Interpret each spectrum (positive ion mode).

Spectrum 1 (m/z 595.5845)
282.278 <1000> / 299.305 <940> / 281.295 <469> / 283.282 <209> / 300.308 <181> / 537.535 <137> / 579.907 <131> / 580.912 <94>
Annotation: Ranked ion formulas (unconfirmed): C36H75N4O2+, score 0.32. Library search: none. Observed at 57.4 min.

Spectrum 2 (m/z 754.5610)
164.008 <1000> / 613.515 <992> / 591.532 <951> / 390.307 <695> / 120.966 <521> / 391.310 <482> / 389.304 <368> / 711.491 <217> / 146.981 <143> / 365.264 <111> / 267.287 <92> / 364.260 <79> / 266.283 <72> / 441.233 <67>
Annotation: No formula scored well. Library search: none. Observed at 57.5 min.

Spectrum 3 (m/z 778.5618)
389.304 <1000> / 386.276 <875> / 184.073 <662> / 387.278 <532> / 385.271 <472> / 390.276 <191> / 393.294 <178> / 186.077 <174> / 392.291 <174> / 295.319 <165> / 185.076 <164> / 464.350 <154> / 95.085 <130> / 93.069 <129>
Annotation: Low-mass fragments fit 95.085 C7H11+, 93.069 C7H9+. No formula scored well. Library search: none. Observed at 57.6 min.

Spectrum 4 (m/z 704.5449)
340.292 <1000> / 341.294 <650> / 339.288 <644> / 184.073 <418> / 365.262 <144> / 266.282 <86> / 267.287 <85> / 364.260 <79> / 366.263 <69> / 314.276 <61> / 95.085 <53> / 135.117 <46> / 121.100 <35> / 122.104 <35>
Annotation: Tentative composition C39H77NO7P+. What was isolated is the M+2 isotope of that ion. Observed at 57.7 min.

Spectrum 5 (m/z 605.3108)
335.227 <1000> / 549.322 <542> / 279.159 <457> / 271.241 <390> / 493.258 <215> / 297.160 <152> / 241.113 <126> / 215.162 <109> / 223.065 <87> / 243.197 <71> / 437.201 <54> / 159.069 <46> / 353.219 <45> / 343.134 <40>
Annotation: Ion formula C33H51O6P2+; adduct and structure open. A better scan would help confirm this. Observed at 58.0 min.

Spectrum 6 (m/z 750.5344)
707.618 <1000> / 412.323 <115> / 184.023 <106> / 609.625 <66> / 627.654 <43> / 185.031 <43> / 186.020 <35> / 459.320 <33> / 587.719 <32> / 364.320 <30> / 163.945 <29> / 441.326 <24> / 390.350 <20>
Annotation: Tentative composition C41H78NNaO7P+. Another ion of the same compound would help confirm this. Some main peaks are unassigned, so the spectrum may be mixed. Observed at 58.1 min.

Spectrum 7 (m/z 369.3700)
103.075 <1000> [C5H11O2+] / 97.101 <564> [C7H13+] / 95.085 <514> [C7H11+] / 135.116 <467> [C10H15+] / 121.101 <418> [C9H13+] / 139.111 <370> [C9H15O+] / 109.101 <361> [C8H13+] / 117.091 <358> [C6H13O2+] / 149.132 <344> [C11H17+] / 369.370 <323> [C24H49O2+ (precursor)] / 107.085 <292> [C8H11+] / 125.096 <289> [C8H13O+] / 163.148 <281> [C12H19+] / 153.127 <235> [C10H17O+]
Annotation: Tentative composition C24H49O2+. Likely class: Fatty Acyls. (p = 0.89). Observed at 58.1 min.

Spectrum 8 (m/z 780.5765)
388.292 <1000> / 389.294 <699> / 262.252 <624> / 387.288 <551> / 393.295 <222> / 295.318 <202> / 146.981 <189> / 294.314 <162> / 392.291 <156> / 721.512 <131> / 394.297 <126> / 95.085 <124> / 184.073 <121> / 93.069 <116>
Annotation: Tentative composition C45H81NO7P+. What was isolated is the M+2 isotope of that ion. Observed at 58.5 min.

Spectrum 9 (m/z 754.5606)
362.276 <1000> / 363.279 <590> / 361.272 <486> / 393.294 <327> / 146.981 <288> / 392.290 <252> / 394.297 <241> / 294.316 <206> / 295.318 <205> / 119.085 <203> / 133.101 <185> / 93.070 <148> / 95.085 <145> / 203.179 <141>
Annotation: Low-mass fragments fit 133.101 C10H13+, 119.085 C9H11+, 95.085 C7H11+, 93.070 C7H9+. No formula scored well. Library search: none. Observed at 58.5 min.

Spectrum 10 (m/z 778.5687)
392.354 <1000> / 387.370 <424> / 760.681 <124> / 418.365 <61> [C27H48NO2+] / 637.655 <56> / 294.357 <29> / 510.361 <22>
Annotation: Tentative composition C45H81NO7P+. (p = 0.54). Observed at 58.7 min.

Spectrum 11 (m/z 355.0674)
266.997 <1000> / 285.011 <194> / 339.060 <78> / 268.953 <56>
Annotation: Reads as siloxane background ion. A better scan would help confirm this. (p = 0.93). Observed at 58.7 min.

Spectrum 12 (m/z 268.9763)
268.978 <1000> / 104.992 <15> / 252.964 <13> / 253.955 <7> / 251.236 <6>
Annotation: Reads as inorganic or metal-containing ion. A better scan would help confirm this. (p = 0.78). Observed at 58.8 min.

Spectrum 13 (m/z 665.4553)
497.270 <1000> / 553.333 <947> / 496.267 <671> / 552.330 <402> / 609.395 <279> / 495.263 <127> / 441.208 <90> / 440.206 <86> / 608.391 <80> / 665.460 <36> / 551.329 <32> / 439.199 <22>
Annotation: Tentative composition C42H64O4P+. What was isolated is the M+2 isotope of that ion. Observed at 58.8 min.

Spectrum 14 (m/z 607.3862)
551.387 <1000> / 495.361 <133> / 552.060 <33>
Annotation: Tentative composition C38H56O4P+. A better scan would help confirm this. Some main peaks are unassigned, so the spectrum may be mixed. Observed at 58.8 min.

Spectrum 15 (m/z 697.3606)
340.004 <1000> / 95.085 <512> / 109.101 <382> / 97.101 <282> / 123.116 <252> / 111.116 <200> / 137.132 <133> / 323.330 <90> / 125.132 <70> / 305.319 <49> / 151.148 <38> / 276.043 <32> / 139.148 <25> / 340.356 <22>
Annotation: Low-mass fragments fit 137.132 C10H17+, 125.132 C9H17+, 123.116 C9H15+, 111.116 C8H15+, 109.101 C8H13+, 97.101 C7H13+, 95.085 C7H11+. Ranked ion formulas (unconfirmed): C33H53N4O12+, score 0.09. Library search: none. Observed at 59.4 min.

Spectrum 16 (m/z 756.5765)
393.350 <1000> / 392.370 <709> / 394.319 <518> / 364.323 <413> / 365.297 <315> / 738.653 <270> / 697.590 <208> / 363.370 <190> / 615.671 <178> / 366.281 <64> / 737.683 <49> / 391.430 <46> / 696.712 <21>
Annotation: Ion formula C43H81NO7P+; adduct and structure open. What was isolated is the M+2 isotope of that ion. Observed at 59.5 min.

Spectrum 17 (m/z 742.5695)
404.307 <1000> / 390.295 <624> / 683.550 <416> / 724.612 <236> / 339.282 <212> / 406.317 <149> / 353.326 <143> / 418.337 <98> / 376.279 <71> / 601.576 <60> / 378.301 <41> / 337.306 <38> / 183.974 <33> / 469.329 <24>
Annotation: Tentative composition C42H81NO7P+. Observed at 59.5 min.

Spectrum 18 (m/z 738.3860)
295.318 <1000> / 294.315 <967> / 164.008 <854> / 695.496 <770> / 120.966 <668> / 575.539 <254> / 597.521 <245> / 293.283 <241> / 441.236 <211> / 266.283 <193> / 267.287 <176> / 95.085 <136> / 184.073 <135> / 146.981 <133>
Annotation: Low-mass fragments fit 95.085 C7H11+. No formula scored well. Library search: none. Observed at 59.6 min.

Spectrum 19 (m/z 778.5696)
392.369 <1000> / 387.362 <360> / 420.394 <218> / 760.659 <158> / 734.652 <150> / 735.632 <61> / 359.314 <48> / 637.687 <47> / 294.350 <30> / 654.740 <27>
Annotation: Tentative composition C45H81NO7P+. A better scan would help confirm this. Observed at 59.7 min.

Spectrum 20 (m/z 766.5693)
406.295 <1000> [C24H40NO4+] / 361.259 <244> [C22H35NO3+•] / 707.546 <128> / 748.583 <120> / 625.547 <44> / 668.494 <42> / 642.618 <20>
Annotation: Ion formula C44H81NO7P+; adduct and structure open. Likely class: Glycerophospholipids. A better scan would help confirm this. (p = 0.95). Observed at 59.8 min.

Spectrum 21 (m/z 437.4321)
437.434 <1000> [C29H57O2+ (precursor)] / 383.388 <581> [C25H51O2+ loss of C4H6] / 95.085 <101> [C7H11+] / 109.101 <86> [C8H13+] / 97.101 <82> [C7H13+] / 123.116 <57> [C9H15+] / 111.116 <55> [C8H15+] / 137.132 <35> [C10H17+] / 139.112 <32> [C9H15O+] / 365.377 <31> [C25H49O+ loss of C4H8O] / 135.117 <29> [C10H15+] / 153.127 <28> [C10H17O+] / 149.132 <27> [C11H17+] / 125.132 <26> [C9H17+]
Annotation: Tentative composition C29H57O2+. Another ion of the same compound would help confirm this. (p = 0.56). Observed at 59.8 min.

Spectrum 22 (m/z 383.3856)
327.077 <1000> / 383.387 <759> [C25H51O2+ (precursor)] / 103.075 <333> [C5H11O2+] / 97.101 <194> [C7H13+] / 135.116 <170> [C10H15+] / 139.111 <164> [C9H15O+] / 149.132 <161> [C11H17+] / 117.091 <161> [C6H13O2+] / 95.085 <142> [C7H11+] / 121.101 <141> [C9H13+] / 153.127 <130> [C10H17O+] / 163.148 <127> [C12H19+] / 125.096 <124> [C8H13O+] / 109.101 <115> [C8H13+]
Annotation: Likely formula C25H50O2 ([M+H]+, ion C25H51O2+). Likely class: Fatty Acyls. (p = 0.87). Observed at 59.8 min.
Candidates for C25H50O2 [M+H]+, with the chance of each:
  Methyl tetracosanoate, CCCCCCCCCCCCCCCCCCCCCCCC(=O)OC: 0.38
  something else: 0.62

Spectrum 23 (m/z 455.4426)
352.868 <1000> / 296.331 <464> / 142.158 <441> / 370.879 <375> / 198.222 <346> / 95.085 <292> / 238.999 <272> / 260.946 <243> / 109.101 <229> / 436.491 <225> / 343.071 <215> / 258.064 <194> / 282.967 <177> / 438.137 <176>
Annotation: Tentative composition C29H59O3+. A better scan would help confirm this. Observed at 59.9 min.

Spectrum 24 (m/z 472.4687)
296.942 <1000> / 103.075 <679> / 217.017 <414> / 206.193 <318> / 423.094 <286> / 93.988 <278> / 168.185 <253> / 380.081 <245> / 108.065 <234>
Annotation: Tentative composition C29H62NO3+. A better scan would help confirm this. Observed at 59.9 min.

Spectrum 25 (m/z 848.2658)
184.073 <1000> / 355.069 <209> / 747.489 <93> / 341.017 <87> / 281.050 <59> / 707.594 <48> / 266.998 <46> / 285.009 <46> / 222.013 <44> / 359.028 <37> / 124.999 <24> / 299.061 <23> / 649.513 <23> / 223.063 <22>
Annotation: Reads as siloxane background ion. (p = 0.95). Observed at 59.9 min.

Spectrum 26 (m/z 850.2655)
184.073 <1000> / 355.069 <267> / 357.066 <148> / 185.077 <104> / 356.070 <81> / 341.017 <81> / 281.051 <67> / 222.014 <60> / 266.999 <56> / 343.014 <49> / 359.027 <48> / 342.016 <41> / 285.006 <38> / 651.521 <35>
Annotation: Reads as siloxane background ion. (p = 0.95). Observed at 59.9 min.

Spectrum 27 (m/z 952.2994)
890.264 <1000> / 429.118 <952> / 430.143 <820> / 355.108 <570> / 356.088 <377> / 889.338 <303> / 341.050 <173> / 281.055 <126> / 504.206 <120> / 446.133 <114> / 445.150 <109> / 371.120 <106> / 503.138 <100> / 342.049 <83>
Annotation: Reads as siloxane background ion. A better scan would help confirm this. (p = 0.93). Observed at 60.0 min.

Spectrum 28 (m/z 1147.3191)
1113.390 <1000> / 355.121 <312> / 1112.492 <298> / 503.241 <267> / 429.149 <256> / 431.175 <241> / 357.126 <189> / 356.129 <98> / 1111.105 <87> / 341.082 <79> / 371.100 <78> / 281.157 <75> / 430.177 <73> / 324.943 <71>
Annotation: Tentative composition C54H60NaO26+. Some main peaks are unassigned, so the spectrum may be mixed. Observed at 60.2 min.

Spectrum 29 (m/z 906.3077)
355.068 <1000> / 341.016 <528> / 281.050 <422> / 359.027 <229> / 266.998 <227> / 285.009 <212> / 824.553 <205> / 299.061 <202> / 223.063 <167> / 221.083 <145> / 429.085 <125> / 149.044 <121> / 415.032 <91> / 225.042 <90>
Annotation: Low-mass fragments fit 149.044 C5H9O5+. No formula scored well. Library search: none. Observed at 60.2 min.

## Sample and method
Source: Homo sapiens
Instrument: LTQ Orbitrap Velos
Preparation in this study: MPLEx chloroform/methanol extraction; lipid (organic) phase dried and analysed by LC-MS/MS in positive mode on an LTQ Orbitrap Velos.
Sample: treatment: MERS-CoV delta4b mutant infection; material: Calu-3 2B4 cells; time: 7 hours; method: lipidomics, positive mode
Project: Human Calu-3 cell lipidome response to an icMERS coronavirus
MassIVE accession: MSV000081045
